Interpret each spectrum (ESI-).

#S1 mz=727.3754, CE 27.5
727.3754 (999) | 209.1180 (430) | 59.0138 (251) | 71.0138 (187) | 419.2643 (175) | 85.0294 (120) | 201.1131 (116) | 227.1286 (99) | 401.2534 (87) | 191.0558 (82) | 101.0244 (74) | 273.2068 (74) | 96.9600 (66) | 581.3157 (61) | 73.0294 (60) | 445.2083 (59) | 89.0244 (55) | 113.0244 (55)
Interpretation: Fragment formulas: 209.1180 C12H17O3-, 85.0294 C4H5O2-, 71.0138 C3H3O2-, 59.0138 C2H3O2-. C33H59O17-; most likely C33H60O17 as [M-H]-. No structure assigned. Confidence 0.90.

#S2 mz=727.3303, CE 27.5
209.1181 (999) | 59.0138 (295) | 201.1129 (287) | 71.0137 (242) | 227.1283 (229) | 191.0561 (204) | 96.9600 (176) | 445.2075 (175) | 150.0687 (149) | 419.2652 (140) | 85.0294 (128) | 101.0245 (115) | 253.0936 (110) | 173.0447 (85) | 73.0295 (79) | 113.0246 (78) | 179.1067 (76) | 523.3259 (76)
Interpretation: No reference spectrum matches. No confident formula. Low-mass fragments fit 85.0294 C4H5O2-, 71.0137 C3H3O2-, 59.0138 C2H3O2-.

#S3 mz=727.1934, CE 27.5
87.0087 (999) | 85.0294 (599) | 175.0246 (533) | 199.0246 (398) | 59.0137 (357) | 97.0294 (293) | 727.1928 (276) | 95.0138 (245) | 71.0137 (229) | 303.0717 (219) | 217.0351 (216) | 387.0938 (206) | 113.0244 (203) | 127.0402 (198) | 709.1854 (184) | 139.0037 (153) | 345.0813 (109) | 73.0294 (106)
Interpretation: Peaks explained: 175.0246 C6H7O6-, 87.0087 C3H3O3-, 85.0294 C4H5O2-. C28H39O22-; most likely C28H40O22 as [M-H]-. No structure assigned. Confidence 0.75.

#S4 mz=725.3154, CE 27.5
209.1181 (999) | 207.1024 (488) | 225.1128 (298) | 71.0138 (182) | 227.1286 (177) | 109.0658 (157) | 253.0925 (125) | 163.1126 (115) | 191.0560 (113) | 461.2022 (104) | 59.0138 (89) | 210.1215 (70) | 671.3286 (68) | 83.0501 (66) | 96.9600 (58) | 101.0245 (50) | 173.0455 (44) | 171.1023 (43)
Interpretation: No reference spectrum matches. No confident formula. Low-mass fragments fit 109.0658 C7H9O-, 71.0138 C3H3O2-, 59.0138 C2H3O2-.

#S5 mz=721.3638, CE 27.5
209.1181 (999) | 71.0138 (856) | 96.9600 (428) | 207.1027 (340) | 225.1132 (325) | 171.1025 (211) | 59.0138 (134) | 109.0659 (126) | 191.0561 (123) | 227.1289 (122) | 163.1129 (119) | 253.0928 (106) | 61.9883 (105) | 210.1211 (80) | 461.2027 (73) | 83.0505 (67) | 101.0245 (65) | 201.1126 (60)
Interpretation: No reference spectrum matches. No confident formula. Low-mass fragments fit 109.0659 C7H9O-, 71.0138 C3H3O2-, 59.0138 C2H3O2-.

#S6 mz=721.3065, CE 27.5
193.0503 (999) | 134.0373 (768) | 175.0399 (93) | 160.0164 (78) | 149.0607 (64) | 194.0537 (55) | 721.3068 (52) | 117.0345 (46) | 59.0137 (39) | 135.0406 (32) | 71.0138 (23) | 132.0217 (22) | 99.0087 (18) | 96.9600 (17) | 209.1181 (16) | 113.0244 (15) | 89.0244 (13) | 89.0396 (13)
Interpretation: Fragment formulas: 193.0503 C10H9O4-, 175.0399 C10H7O3-, 149.0607 C9H9O2-. Tentative composition C36H49O15-. Confidence 0.51.

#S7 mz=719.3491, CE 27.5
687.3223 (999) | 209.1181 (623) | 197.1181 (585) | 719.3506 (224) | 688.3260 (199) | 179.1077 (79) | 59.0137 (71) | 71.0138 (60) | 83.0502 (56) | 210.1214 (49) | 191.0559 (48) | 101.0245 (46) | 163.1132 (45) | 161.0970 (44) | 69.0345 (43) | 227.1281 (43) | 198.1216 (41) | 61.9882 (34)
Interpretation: Assigned ions: 209.1181 C12H17O3-, 197.1181 C11H17O3-, 179.1077 C11H15O2-, 59.0137 C2H3O2-. Tentative composition C34H55O16-. Confidence 0.59.

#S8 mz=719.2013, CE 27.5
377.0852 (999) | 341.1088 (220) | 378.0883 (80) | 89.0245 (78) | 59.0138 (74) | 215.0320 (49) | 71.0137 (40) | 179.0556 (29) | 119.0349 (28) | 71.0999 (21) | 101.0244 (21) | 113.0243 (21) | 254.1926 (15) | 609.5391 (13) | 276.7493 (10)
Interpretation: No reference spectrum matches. No confident formula. Low-mass fragments fit 89.0245 C3H5O3-, 59.0138 C2H3O2-.

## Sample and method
Species named by the depositors: Calystegia hederacea
Mass spectrometer: Q Exactive
Data set: Reference metabolome of Calystegia hederacea, several tissues, redundant spectra removed
